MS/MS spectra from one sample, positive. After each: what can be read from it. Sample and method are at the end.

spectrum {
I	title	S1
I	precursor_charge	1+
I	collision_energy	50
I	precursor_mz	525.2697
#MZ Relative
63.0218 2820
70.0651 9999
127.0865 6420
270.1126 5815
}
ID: Ion formula probably C28H37N4O6+. A better scan would help confirm this. Estimated probability 0.72. RT 4.9 min.
Peak assignments: 70.0651 C4H8N+; 127.0865 C6H11N2O+; 270.1126 C16H16NO3+

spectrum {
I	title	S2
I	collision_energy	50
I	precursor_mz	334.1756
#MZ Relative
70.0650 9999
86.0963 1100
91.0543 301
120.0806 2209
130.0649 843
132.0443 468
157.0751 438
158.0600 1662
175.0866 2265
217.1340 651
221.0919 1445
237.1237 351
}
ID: [M+H]+ of C17H23N3O4; a weak lead is Pro-Phe-Ala, CC(NC(=O)C(Cc1ccccc1)NC(=O)C1CCCN1)C(=O)O or something close to it. Estimated probability 0.68. RT 5.0 min.
Peak assignments: 70.0650 C4H8N+; 86.0963 C5H12N+; 120.0806 C8H10N+; 130.0649 C9H8N+; 132.0443 C8H6NO+; 157.0751 C10H9N2+ (loss of C7H15NO4); 158.0600 C10H8NO+ (loss of C7H16N2O3); 175.0866 C10H11N2O+ (loss of C7H13NO3); 217.1340 C13H17N2O+ (loss of C4H7NO3); 221.0919 C11H13N2O3+ (loss of C6H11NO)
Ranked candidates for C17H23N3O4 [M+H]+: Pro-Phe-Ala, CC(NC(=O)C(Cc1ccccc1)NC(=O)C1CCCN1)C(=O)O: 0.68; none of these: 0.32

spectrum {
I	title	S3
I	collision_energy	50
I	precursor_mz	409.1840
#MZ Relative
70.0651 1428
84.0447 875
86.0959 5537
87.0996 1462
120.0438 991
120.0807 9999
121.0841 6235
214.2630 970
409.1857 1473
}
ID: C17H30KN4O5+; most likely C17H30N4O5 as [M+K]+. No structure assigned. This ion alone may not settle the call. Estimated probability 0.89. RT 5.0 min.
Peak assignments: 70.0651 C4H8N+; 84.0447 C4H6NO+; 86.0959 C5H12N+; 120.0438 C7H6NO+; 120.0807 C8H10N+; 409.1857 C17H30KN4O5+ precursor

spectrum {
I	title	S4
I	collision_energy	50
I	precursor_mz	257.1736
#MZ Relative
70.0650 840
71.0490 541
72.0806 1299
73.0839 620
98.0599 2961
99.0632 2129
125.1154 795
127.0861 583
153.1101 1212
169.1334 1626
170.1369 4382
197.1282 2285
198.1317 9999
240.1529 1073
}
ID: Low-mass fragments fit 72.0806 C4H10N+, 71.0490 C4H7O+, 70.0650 C4H8N+. The spectrum may be mixed. RT 5.0 min.

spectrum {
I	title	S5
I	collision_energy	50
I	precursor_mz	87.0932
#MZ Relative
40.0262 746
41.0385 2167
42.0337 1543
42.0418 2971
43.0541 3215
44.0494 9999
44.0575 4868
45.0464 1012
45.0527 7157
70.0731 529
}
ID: The ion at 44.0494 would be the monomer if this is a proton-bound dimer. Low-mass fragments fit 44.0494 C2H6N+, 43.0541 C3H7+, 42.0337 C2H4N+, 41.0385 C3H5+. The spectrum may be mixed. RT 5.0 min.

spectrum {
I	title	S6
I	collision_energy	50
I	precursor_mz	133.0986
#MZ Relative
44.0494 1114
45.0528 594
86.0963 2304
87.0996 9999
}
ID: Low-mass fragments fit 86.0963 C5H12N+, 44.0494 C2H6N+. The spectrum may be mixed. RT 5.0 min.

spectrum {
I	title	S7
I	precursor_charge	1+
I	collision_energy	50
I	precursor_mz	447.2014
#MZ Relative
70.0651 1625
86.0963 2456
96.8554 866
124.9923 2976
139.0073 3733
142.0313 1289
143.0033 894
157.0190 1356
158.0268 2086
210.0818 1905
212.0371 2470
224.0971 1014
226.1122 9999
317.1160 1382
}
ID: Low-mass fragments fit 86.0963 C5H12N+, 70.0651 C4H8N+. RT 5.0 min.

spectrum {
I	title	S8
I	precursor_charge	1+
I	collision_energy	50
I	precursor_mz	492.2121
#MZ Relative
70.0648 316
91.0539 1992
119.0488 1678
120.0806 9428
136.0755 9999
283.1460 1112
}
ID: [M+H]+ of C27H29N3O6; a weak lead is Phe-Tyr-Tyr, NC(Cc1ccccc1)C(=O)NC(Cc1ccc(O)cc1)C(=O)NC(Cc1ccc(O)cc1)C(=O)O or something close to it. Estimated probability 0.53. RT 5.0 min.
Peak assignments: 91.0539 C7H7+; 119.0488 C8H7O+; 120.0806 C8H10N+; 136.0755 C8H10NO+
Ranked candidates for C27H29N3O6 [M+H]+: Tyr-Phe-Tyr, NC(Cc1ccc(O)cc1)C(=O)NC(Cc1ccccc1)C(=O)NC(Cc1ccc(O)cc1)C(=O)O: 0.26; Phe-Tyr-Tyr, NC(Cc1ccccc1)C(=O)NC(Cc1ccc(O)cc1)C(=O)NC(Cc1ccc(O)cc1)C(=O)O: 0.19; none of these: 0.55

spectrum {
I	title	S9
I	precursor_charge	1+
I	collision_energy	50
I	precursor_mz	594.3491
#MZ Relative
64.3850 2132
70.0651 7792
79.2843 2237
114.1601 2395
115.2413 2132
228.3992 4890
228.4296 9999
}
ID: Ion formula probably C29H48N5O8+. A better scan would help confirm this. Some main peaks are unassigned, so the spectrum may be mixed. RT 5.0 min.

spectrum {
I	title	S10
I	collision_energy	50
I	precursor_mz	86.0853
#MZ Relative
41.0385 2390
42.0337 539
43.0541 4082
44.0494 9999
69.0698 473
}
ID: Low-mass fragments fit 44.0494 C2H6N+, 43.0541 C3H7+, 42.0337 C2H4N+, 41.0385 C3H5+. The spectrum may be mixed. RT 5.0 min.

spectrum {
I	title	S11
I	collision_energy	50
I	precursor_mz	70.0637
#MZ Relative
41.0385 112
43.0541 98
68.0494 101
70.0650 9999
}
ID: Ion formula probably C4H8N+. Estimated probability 0.88. RT 5.0 min.
Peak assignments: 41.0385 C3H5+ (loss of CH3N); 43.0541 C3H7+ (loss of HCN); 70.0650 C4H8N+ precursor

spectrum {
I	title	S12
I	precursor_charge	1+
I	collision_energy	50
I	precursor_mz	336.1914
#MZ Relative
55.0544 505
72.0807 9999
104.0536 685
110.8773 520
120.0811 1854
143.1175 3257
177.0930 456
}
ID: C17H26N3O4+; most likely C17H25N3O4 as [M+H]+. No structure assigned. Likely class: Polypeptides. Estimated probability 0.99. RT 5.0 min.
Peak assignments: 55.0544 C4H7+; 72.0807 C4H10N+; 120.0811 C8H10N+; 143.1175 C7H15N2O+ (loss of C10H11NO3)
Ranked candidates for C17H25N3O4 [M+H]+: Ala-Val-Phe, CC(N)C(=O)NC(C(=O)NC(Cc1ccccc1)C(=O)O)C(C)C: 0.24; Val-Ala-Phe, CC(NC(=O)C(N)C(C)C)C(=O)NC(Cc1ccccc1)C(=O)O: 0.22; none of these: 0.54

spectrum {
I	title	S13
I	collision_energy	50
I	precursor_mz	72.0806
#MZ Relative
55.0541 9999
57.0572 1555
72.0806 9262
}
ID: Composition C4H10N+; not identified further. Estimated probability 1.00. RT 5.0 min.
Peak assignments: 55.0541 C4H7+ (loss of NH3); 72.0806 C4H10N+ precursor

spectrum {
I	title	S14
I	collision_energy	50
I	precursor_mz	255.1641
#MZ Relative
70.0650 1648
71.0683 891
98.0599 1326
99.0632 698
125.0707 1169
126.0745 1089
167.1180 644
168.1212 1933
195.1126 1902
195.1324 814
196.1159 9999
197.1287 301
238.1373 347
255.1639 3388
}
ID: Composition C11H20N5O2+; not identified further. What was isolated is the M+1 isotope of that ion. RT 5.0 min.

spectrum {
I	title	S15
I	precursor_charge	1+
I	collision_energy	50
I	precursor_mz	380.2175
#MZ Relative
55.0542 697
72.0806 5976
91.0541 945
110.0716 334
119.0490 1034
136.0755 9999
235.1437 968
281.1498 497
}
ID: [M+H]+ of C19H29N3O5; a weak lead is Tyr-Val-Val, CC(C)C(NC(=O)C(NC(=O)C(N)Cc1ccc(O)cc1)C(C)C)C(=O)O or something close to it. Estimated probability 0.52. RT 5.0 min.
Peak assignments: 55.0542 C4H7+; 72.0806 C4H10N+; 91.0541 C7H7+; 119.0490 C8H7O+; 136.0755 C8H10NO+; 235.1437 C13H19N2O2+ (loss of C6H11NO3); 281.1498 C14H21N2O4+ (loss of C5H9NO)
Ranked candidates for C19H29N3O5 [M+H]+: Val-tyr-val, CC(C)C(N)C(=O)NC(Cc1ccc(O)cc1)C(=O)NC(C(=O)O)C(C)C: 0.23; Tyr-Val-Val, CC(C)C(NC(=O)C(NC(=O)C(N)Cc1ccc(O)cc1)C(C)C)C(=O)O: 0.07; none of these: 0.70

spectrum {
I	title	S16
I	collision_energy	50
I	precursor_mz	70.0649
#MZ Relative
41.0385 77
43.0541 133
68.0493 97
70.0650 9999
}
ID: Composition C4H8N+; not identified further. Estimated probability 0.99. RT 5.0 min.
Peak assignments: 41.0385 C3H5+ (loss of CH3N); 43.0541 C3H7+ (loss of HCN); 70.0650 C4H8N+ precursor

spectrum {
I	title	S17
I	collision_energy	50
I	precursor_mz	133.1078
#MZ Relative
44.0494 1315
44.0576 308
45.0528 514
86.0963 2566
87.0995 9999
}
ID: Low-mass fragments fit 86.0963 C5H12N+, 44.0494 C2H6N+. RT 5.0 min.

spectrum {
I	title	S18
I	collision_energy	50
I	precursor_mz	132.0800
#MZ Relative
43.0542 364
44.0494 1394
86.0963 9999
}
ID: Ion formula probably C9H10N+. Some main peaks are unassigned, so the spectrum may be mixed. The spectrum may be mixed. RT 5.0 min.

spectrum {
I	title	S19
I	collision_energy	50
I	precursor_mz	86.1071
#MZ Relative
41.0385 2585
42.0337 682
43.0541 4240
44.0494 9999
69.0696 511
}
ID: Low-mass fragments fit 43.0541 C3H7+. The spectrum may be mixed. RT 5.0 min.

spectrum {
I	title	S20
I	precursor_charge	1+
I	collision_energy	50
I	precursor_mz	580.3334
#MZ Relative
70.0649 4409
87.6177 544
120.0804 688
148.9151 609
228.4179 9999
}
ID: Ion formula probably C28H46N5O8+. Some main peaks are unassigned, so the spectrum may be mixed. RT 5.0 min.

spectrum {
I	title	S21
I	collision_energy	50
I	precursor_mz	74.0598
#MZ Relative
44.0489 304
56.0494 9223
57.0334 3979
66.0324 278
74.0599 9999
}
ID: Composition C3H8NO+; not identified further. May be an in-source fragment. Estimated probability 1.00. RT 5.0 min.
Peak assignments: 56.0494 C3H6N+ (loss of H2O); 57.0334 C3H5O+ (loss of NH3); 74.0599 C3H8NO+ precursor

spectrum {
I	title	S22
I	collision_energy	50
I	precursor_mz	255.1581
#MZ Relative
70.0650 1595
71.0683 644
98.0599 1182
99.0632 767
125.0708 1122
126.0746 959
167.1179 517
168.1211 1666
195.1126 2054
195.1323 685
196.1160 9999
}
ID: Low-mass fragments fit 70.0650 C4H8N+. The spectrum may be mixed. RT 5.1 min.

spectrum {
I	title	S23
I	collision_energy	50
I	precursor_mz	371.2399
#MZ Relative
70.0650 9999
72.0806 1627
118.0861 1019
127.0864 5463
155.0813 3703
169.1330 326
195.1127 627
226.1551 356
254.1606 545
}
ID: Low-mass fragments fit 155.0813 C7H11N2O2+, 127.0864 C6H11N2O+, 118.0861 C5H12NO2+, 72.0806 C4H10N+, 70.0650 C4H8N+. Tentative formulas, best first: C16H31N6O4+ (score 0.35, explains 98%). The spectrum may be mixed. RT 5.1 min.

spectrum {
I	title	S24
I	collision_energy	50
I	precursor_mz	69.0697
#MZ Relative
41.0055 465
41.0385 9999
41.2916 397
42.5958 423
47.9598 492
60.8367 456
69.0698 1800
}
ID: Composition C5H9+; not identified further. A better scan would help confirm this. Estimated probability 0.93. RT 5.1 min.
Peak assignments: 41.0385 C3H5+ (loss of C2H4); 69.0698 C5H9+ precursor

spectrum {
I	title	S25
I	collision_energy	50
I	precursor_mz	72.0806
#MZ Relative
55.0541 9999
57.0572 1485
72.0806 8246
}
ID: Composition C4H10N+; not identified further. Estimated probability 1.00. RT 5.1 min.
Peak assignments: 55.0541 C4H7+ (loss of NH3); 72.0806 C4H10N+ precursor

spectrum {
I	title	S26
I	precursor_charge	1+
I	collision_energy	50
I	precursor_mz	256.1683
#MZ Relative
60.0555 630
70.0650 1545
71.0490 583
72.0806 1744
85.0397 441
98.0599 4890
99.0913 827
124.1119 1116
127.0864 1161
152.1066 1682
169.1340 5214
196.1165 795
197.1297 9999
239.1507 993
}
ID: Low-mass fragments fit 152.1066 C9H14NO+, 124.1119 C8H14N+, 98.0599 C5H8NO+, 72.0806 C4H10N+, 71.0490 C4H7O+, 70.0650 C4H8N+. The spectrum may be mixed. RT 5.1 min.

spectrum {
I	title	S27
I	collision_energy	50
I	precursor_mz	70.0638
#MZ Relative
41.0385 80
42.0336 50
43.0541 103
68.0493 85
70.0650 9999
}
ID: Ion formula probably C4H8N+. Estimated probability 0.88. RT 5.1 min.
Peak assignments: 41.0385 C3H5+ (loss of CH3N); 42.0336 C2H4N+ (loss of C2H4); 43.0541 C3H7+ (loss of HCN); 70.0650 C4H8N+ precursor

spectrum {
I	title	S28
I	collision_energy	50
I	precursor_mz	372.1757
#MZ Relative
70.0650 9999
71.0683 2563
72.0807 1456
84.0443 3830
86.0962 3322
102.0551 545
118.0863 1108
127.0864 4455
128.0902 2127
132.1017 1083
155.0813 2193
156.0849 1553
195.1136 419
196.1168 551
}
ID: Ion formula probably C16H26N3O7+. Estimated probability 0.53. The spectrum may be mixed. RT 5.1 min.
Peak assignments: 70.0650 C4H8N+; 72.0807 C4H10N+; 84.0443 C4H6NO+; 86.0962 C5H12N+; 102.0551 C4H8NO2+; 118.0863 C5H12NO2+; 127.0864 C6H11N2O+; 132.1017 C6H14NO2+; 155.0813 C7H11N2O2+; 195.1136 C10H15N2O2+ (loss of C6H11NO5); 196.1168 C7H18NO5+ (loss of C9H8N2O2)

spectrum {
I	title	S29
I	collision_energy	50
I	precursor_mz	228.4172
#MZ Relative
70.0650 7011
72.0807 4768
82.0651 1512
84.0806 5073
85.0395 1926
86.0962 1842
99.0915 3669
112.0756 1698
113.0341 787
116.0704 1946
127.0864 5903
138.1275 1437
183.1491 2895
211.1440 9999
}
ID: Not annotated. The spectrum may be mixed. RT 5.1 min.

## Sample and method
Mass spectrometer: Thermo Orbitrap Exploris 240
Run type: pooled QC
Run details: material: Bacterial cells
Study: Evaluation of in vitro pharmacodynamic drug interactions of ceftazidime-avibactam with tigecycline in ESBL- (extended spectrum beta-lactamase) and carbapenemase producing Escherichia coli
